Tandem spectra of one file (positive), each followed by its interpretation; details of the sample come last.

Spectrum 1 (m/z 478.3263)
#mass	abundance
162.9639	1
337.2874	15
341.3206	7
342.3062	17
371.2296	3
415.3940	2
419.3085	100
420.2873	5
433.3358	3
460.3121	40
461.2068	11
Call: Ion formula C24H49NO6P+; adduct and structure open. This scan alone may not settle the call. RT = 15.1 min

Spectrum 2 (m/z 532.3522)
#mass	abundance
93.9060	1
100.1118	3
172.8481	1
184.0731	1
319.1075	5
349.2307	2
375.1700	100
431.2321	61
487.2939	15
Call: Ranked ion formulas (unconfirmed): C31H51NO4P+ (89% of fragment height). The first would be C31H50NO4P as [M+H]+. If C31H51NO4P+: fragment formulas: 487.2939 C29H44O4P+, 431.2321 C25H36O4P+, 375.1700 C21H28O4P+, 319.1075 C17H20O4P+. Neutral losses: C2H7N to 487.2939. RT = 15.1 min

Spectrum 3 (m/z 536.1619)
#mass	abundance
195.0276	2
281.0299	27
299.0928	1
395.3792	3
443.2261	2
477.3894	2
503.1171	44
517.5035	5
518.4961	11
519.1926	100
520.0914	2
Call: Likely siloxane background ion. This scan alone may not settle the call. Confidence 0.93. RT = 15.3 min

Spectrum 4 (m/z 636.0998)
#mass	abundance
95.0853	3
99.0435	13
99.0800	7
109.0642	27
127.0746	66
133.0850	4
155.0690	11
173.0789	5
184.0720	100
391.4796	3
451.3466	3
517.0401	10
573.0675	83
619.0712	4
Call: Small ions: 127.0746 C7H11O2+, 109.0642 C7H9O+, 99.0800 C6H11O+, 99.0435 C5H7O2+. RT = 15.5 min

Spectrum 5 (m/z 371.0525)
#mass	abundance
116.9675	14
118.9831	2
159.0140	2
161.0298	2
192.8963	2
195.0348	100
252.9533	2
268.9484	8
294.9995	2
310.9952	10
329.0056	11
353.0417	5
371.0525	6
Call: Likely metal adduct ion. Confidence 0.78. RT = 15.5 min

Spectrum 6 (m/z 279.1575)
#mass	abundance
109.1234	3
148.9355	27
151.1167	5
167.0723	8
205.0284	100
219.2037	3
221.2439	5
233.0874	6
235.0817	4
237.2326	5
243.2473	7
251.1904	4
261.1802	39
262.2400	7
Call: Ion formula C16H23O4+; adduct and structure open. This scan alone may not settle the call. Much of the strong signal is not assigned to this ion. RT = 15.6 min

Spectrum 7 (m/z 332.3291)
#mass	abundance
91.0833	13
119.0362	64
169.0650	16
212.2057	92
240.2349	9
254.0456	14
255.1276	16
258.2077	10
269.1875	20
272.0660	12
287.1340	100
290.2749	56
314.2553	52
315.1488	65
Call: Ion formula C23H42N+; adduct and structure open. This scan alone may not settle the call. Much of the strong signal is not assigned to this ion. RT = 15.6 min

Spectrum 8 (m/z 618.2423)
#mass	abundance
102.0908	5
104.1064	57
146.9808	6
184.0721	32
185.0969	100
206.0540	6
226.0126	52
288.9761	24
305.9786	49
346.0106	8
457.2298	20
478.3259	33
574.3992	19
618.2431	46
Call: Small ions: 104.1064 C5H14NO+, 102.0908 C5H12NO+. Often a marker: 104.1064 (choline); isomers are possible. RT = 15.8 min

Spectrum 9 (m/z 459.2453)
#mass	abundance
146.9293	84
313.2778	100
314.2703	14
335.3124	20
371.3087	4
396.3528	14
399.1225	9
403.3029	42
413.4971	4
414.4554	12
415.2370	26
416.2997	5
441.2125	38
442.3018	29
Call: Tentative composition C21H41NaO7P+. This scan alone may not settle the call. Much of the strong signal is not assigned to this ion. RT = 15.9 min

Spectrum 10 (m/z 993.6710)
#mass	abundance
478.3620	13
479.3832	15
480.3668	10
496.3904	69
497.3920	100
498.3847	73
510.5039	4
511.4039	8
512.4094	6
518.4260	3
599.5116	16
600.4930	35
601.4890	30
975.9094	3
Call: Tentative composition C48H101N2O14P2+. The selected precursor is its M+2 isotope peak. Confidence 0.67. RT = 16.0 min

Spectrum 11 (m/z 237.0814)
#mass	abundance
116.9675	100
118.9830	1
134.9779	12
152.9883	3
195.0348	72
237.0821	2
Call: Likely calcium adduct ion: CaC8H21O3S+. Confidence 0.93. RT = 16.0 min

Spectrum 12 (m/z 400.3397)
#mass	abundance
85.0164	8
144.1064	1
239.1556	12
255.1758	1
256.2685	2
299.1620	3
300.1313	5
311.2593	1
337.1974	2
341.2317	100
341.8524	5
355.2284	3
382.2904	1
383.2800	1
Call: Tentative composition C23H46NO4+. This scan alone may not settle the call. Much of the strong signal is not assigned to this ion. RT = 16.1 min

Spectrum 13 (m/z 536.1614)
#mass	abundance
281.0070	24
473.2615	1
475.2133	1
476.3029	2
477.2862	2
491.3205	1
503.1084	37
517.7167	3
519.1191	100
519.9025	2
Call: Likely siloxane background ion. This scan alone may not settle the call. Confidence 0.93. RT = 16.4 min

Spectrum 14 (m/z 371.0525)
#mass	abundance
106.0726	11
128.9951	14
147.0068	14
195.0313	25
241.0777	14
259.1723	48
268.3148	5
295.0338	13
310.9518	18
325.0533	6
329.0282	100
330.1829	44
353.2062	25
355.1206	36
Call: Likely metal adduct ion. This scan alone may not settle the call. Confidence 0.76. RT = 16.6 min

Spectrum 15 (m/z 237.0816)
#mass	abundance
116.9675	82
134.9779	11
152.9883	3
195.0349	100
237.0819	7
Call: Likely calcium adduct ion: CaC8H21O3S+. Confidence 0.93. RT = 17.0 min

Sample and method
Sample origin: Mus musculus
MS platform: LTQ Orbitrap Velos Pro
Sample: method: lipidomics LC-MS/MS positive mode, LTQ Orbitrap Velos Pro; material: lung; time: 7 days
Study: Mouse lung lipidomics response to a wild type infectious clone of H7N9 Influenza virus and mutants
